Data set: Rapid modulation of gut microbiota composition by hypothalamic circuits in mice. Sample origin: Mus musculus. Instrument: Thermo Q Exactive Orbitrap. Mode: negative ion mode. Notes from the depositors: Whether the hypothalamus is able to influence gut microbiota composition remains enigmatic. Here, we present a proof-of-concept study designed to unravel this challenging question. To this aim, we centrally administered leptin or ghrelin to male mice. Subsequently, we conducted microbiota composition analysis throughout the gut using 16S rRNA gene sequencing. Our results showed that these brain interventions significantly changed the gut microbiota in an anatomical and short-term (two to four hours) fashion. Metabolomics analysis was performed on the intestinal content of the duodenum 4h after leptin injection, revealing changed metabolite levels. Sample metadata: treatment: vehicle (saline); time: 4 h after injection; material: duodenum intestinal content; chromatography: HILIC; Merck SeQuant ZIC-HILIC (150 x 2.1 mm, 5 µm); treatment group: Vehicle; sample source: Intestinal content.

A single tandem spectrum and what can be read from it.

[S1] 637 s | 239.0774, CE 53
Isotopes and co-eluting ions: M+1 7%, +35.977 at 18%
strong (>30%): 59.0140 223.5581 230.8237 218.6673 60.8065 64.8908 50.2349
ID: Best ion formula, uncertain: C8H15O8-. Some main peaks are unassigned, so the spectrum may be mixed.
